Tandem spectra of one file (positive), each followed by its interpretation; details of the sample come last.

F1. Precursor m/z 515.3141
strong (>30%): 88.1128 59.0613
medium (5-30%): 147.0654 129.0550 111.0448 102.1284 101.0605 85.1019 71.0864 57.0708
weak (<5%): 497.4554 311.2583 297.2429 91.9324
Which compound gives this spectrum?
Best ion formula, uncertain: C29H48KO5+. This ion alone may not settle the call. Some main peaks are unassigned, so the spectrum may be mixed. tR 2.6 min.

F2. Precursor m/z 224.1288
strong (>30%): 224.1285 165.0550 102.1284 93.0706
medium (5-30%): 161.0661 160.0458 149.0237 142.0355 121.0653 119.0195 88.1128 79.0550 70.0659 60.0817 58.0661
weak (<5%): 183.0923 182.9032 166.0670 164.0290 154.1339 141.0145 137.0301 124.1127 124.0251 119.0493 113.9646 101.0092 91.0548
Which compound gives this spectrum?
Ion formula C12H18NO3+; adduct and structure open. tR 2.7 min.
Peak formulas, by exact mass: m/z 58.0661 C3H8N+; m/z 60.0817 C3H10N+; m/z 70.0659 C4H8N+; m/z 79.0550 C6H7+; m/z 88.1128 C5H14N+; m/z 91.0548 C7H7+; m/z 93.0706 C7H9+; m/z 119.0493 C8H7O+; m/z 121.0653 C8H9O+; m/z 165.0550 C9H9O3+ (C3H9N lost); m/z 224.1285 precursor

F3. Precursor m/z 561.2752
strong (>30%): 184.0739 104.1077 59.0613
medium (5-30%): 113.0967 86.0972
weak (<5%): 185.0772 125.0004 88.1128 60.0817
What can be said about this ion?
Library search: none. No confident formula. Small ions: 104.1077 C5H14NO+, 86.0972 C5H12N+, 59.0613 C2H7N2+. Possible markers: 104.1077 (choline). tR 2.7 min.

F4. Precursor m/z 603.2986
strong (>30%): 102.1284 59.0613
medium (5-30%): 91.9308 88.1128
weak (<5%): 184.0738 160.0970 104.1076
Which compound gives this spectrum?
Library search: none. No confident formula. Small ions: 102.1284 C6H16N+, 88.1128 C5H14N+, 59.0613 C2H7N2+. tR 2.7 min.

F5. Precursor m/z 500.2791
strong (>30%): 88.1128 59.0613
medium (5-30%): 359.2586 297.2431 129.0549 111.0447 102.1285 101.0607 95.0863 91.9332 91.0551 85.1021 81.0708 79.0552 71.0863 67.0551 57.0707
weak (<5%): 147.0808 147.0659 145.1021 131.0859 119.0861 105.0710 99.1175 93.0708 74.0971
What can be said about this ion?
A weak lead: LPE 20:5, C25H42NO7P, [M+H]+. tR 2.7 min.
Peak formulas, by exact mass: m/z 57.0707 C4H9+; m/z 67.0551 C5H7+; m/z 71.0863 C5H11+; m/z 79.0552 C6H7+; m/z 81.0708 C6H9+; m/z 85.1021 C6H13+; m/z 88.1128 C5H14N+; m/z 91.0551 C7H7+; m/z 93.0708 C7H9+; m/z 95.0863 C7H11+; m/z 101.0607 C5H9O2+; m/z 102.1285 C6H16N+; m/z 111.0447 C6H7O2+; m/z 129.0549 C6H9O3+; m/z 147.0808 C10H11O+; m/z 297.2431 C18H33O3+; m/z 359.2586 C23H35O3+

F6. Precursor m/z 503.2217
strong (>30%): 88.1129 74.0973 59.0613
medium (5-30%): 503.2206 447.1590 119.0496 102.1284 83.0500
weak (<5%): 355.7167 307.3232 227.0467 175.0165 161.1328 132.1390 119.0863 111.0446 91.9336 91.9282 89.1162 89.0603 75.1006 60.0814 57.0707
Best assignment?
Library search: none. No confident formula. Precursor loses C4H8 to 447.1590. Small ions: 102.1284 C6H16N+, 88.1129 C5H14N+, 74.0973 C4H12N+, 59.0613 C2H7N2+. tR 2.7 min.

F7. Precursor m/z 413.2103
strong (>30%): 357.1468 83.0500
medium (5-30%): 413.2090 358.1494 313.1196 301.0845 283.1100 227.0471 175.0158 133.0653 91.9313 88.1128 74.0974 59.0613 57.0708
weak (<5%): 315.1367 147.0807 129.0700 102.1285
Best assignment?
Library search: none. No confident formula. Small ions: 88.1128 C5H14N+, 74.0974 C4H12N+, 59.0613 C2H7N2+, 57.0708 C4H9+. tR 2.7 min.

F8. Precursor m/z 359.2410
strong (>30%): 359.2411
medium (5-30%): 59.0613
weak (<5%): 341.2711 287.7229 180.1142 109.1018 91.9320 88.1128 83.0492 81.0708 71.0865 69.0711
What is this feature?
Ion formula C17H36NaO6+; adduct and structure open. This ion alone may not settle the call. tR 2.7 min.

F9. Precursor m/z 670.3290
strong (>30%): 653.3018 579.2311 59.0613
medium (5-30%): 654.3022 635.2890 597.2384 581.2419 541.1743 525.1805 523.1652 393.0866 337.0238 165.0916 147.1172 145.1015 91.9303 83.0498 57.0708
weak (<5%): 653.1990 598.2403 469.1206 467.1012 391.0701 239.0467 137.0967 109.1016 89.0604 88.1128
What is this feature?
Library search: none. No confident formula. Small ions: 147.1172 C11H15+, 145.1015 C11H13+, 59.0613 C2H7N2+, 57.0708 C4H9+. tR 2.8 min.

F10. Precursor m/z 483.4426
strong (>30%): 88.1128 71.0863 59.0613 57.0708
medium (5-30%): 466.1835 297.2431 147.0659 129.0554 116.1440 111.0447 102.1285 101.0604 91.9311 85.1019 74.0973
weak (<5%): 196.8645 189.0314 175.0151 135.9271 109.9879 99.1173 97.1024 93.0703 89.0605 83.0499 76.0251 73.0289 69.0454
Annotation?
Ion formula C30H59O4+; adduct and structure open. This scan alone may not settle the call. Some main peaks are unassigned, so the spectrum may be mixed. tR 2.8 min.

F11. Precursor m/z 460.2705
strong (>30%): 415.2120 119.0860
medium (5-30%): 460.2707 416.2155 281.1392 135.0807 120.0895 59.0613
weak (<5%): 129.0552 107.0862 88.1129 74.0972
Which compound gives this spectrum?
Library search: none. Candidate ion formulas, none certain: C27H34N5O2+ 0.18. Small ions: 119.0860 C9H11+, 59.0613 C2H7N2+. tR 2.8 min.

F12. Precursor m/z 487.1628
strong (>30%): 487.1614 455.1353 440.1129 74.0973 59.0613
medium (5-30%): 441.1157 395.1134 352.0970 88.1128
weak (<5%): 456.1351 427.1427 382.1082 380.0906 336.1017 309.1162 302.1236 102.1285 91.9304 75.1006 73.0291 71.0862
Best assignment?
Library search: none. No confident formula. Small ions: 88.1128 C5H14N+, 74.0973 C4H12N+, 59.0613 C2H7N2+. tR 2.8 min.

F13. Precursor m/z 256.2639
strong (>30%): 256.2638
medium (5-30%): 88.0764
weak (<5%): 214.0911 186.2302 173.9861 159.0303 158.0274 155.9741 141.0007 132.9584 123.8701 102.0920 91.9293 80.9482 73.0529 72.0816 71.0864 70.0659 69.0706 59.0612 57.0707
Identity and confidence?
C16H34NO+; most likely C16H33NO as [M+H]+. No structure assigned. tR 2.8 min.
Peak formulas, by exact mass: m/z 57.0707 C4H9+; m/z 69.0706 C5H9+; m/z 70.0659 C4H8N+; m/z 71.0864 C5H11+; m/z 72.0816 C4H10N+; m/z 88.0764 C4H10NO+; m/z 102.0920 C5H12NO+; m/z 256.2638 precursor
Structure candidates for C16H33NO [M+H]+, most likely first: 4-Dodecylmorpholine, CCCCCCCCCCCCN1CCOCC1, p=0.10; Palmitamide, CCCCCCCCCCCCCCCC(N)=O, p=0.10; other, p=0.80

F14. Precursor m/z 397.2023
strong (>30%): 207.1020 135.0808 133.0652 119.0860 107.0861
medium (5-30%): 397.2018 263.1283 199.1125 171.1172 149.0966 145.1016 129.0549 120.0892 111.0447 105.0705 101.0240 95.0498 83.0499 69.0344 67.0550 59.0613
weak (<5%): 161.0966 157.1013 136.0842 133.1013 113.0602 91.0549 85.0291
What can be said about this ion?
C24H29O5+; most likely C24H28O5 as [M+H]+. No structure assigned. tR 2.8 min.
Peak formulas, by exact mass: m/z 67.0550 C5H7+; m/z 69.0344 C4H5O+; m/z 83.0499 C5H7O+; m/z 85.0291 C4H5O2+; m/z 91.0549 C7H7+; m/z 95.0498 C6H7O+; m/z 101.0240 C4H5O3+; m/z 105.0705 C8H9+; m/z 107.0861 C8H11+; m/z 111.0447 C6H7O2+; m/z 113.0602 C6H9O2+; m/z 119.0860 C9H11+; m/z 129.0549 C6H9O3+; m/z 133.0652 C9H9O+; m/z 133.1013 C10H13+; m/z 135.0808 C9H11O+; m/z 145.1016 C11H13+; m/z 149.0966 C10H13O+; m/z 157.1013 C12H13+; m/z 161.0966 C11H13O+; m/z 171.1172 C13H15+; m/z 199.1125 C14H15O+; m/z 207.1020 C12H15O3+; m/z 263.1283 C15H19O4+; m/z 397.2018 precursor

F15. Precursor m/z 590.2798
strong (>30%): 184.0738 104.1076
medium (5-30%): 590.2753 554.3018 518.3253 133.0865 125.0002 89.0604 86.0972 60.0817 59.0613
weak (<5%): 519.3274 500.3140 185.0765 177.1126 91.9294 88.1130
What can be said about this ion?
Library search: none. Candidate ion formulas, none certain: C32H45KN3O3S+ 0.50. Top candidate: [M+K]+ of C32H45N3O3S. If C32H45KN3O3S+: fragments: 125.0002 C4H6KO2+, 104.1076 C5H14NO+, 86.0972 C5H12N+, 60.0817 C3H10N+, 59.0613 C2H7N2+. tR 2.8 min.

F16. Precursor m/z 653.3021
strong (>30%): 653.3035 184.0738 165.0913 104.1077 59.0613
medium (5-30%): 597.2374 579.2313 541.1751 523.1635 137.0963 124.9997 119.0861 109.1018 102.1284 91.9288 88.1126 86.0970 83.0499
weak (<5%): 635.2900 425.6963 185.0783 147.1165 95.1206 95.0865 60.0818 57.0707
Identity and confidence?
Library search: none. Candidate ion formulas, none certain: C40H42N2NaO5+ 0.20. Small ions: 119.0861 C9H11+, 109.1018 C8H13+, 104.1077 C5H14NO+, 102.1284 C6H16N+, 88.1126 C5H14N+, 86.0970 C5H12N+, 59.0613 C2H7N2+. Possible markers: 104.1077 (choline). tR 2.8 min.

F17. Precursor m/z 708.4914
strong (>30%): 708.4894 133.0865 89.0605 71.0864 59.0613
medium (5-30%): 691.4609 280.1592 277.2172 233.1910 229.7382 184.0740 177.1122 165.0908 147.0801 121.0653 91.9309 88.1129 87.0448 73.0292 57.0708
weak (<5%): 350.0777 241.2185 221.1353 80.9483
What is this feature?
Best ion formula, uncertain: C36H70NO12+. tR 2.8 min.
Peak formulas, by exact mass: m/z 57.0708 C4H9+; m/z 71.0864 C5H11+; m/z 73.0292 C3H5O2+; m/z 87.0448 C4H7O2+; m/z 89.0605 C4H9O2+; m/z 121.0653 C8H9O+; m/z 133.0865 C6H13O3+; m/z 147.0801 C10H11O+; m/z 165.0908 C10H13O2+; m/z 177.1122 C8H17O4+; m/z 221.1353 C17H17+; m/z 233.1910 C16H25O+; m/z 241.2185 C15H29O2+; m/z 277.2172 C18H29O2+; m/z 708.4894 precursor
Structure candidates for C36H66O12 [M+NH4]+, most likely first: Octoxynol-11, CC(C)(C)CC(C)(C)c1ccc(OCCOCCOCCOCCOCCOCCOCCOCCOCCOCCOCCO)cc1, p=0.44; CCCCCCCCc1ccc(OCCOCCOCCOCCOCCOCCOCCOCCOCCOCCOCCO)cc1, p=0.04; other, p=0.52

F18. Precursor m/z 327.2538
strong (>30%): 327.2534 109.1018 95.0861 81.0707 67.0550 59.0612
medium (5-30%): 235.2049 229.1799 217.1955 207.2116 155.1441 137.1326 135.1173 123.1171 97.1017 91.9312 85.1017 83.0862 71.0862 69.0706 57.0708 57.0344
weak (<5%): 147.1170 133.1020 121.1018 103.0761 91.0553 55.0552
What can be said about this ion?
C19H35O4+; most likely C19H34O4 as [M+H]+. No structure assigned. tR 2.8 min.
Peak formulas, by exact mass: m/z 55.0552 C4H7+; m/z 57.0344 C3H5O+; m/z 57.0708 C4H9+; m/z 67.0550 C5H7+; m/z 69.0706 C5H9+; m/z 71.0862 C5H11+; m/z 81.0707 C6H9+; m/z 83.0862 C6H11+; m/z 85.1017 C6H13+; m/z 91.0553 C7H7+; m/z 95.0861 C7H11+; m/z 97.1017 C7H13+; m/z 103.0761 C5H11O2+; m/z 109.1018 C8H13+; m/z 121.1018 C9H13+; m/z 123.1171 C9H15+; m/z 133.1020 C10H13+; m/z 135.1173 C10H15+; m/z 137.1326 C10H17+; m/z 147.1170 C11H15+; m/z 155.1441 C10H19O+; m/z 207.2116 C15H27+; m/z 217.1955 C16H25+; m/z 229.1799 C13H25O3+ (C6H10O lost); m/z 327.2534 precursor

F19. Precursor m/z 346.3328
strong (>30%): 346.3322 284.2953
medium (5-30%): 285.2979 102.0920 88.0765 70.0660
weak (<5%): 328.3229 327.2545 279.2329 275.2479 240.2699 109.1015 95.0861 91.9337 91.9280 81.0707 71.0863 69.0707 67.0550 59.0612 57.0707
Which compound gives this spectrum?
Tentatively 2-[2-(2-hydroxyethoxy)ethyl-tetradecylamino]ethanol, CCCCCCCCCCCCCCN(CCO)CCOCCO or a related isomer (C20H43NO3, [M+H]+). tR 2.8 min.
Peak formulas, by exact mass: m/z 57.0707 C4H9+; m/z 70.0660 C4H8N+; m/z 71.0863 C5H11+; m/z 81.0707 C6H9+; m/z 88.0765 C4H10NO+; m/z 102.0920 C5H12NO+; m/z 109.1015 C8H13+; m/z 284.2953 C18H38NO+ (C2H6O2 lost); m/z 328.3229 C20H42NO2+ (H2O lost); m/z 346.3322 precursor
Structure candidates for C20H43NO3 [M+H]+, most likely first: 2-[2-(2-hydroxyethoxy)ethyl-tetradecylamino]ethanol, CCCCCCCCCCCCCCN(CCO)CCOCCO, p=0.52; other, p=0.48

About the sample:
Species: Homo sapiens
Mass spectrometer: Q-Exactive
Preparation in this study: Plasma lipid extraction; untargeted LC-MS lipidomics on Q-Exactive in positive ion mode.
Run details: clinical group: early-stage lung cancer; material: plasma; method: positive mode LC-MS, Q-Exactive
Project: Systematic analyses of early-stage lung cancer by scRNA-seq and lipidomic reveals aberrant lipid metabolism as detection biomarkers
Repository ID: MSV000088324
